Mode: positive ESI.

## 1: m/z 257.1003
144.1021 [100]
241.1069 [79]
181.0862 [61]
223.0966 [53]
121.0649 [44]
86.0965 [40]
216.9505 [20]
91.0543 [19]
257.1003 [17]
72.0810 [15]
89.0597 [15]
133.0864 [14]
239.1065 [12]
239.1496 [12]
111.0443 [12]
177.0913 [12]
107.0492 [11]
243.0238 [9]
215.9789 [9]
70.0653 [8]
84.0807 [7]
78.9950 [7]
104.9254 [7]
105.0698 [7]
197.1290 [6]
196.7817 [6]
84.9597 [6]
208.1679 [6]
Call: Small ions: 133.0864 C6H13O3+, 121.0649 C8H9O+, 111.0443 C6H7O2+, 107.0492 C7H7O+, 105.0698 C8H9+, 91.0543 C7H7+, 89.0597 C4H9O2+, 86.0965 C5H12N+, 84.0807 C5H10N+, 72.0810 C4H10N+, 70.0653 C4H8N+. No confident formula. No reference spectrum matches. Elutes at 138 s.

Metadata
Sample origin: Homo sapiens
Acquired on: Q Exactive
Preparation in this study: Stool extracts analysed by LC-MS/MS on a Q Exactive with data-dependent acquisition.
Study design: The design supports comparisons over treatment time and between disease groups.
Time: week 6
Clinical group: inflammatory bowel disease
Material: feces
Study: Untargeted Metabolomics Samples UCSD
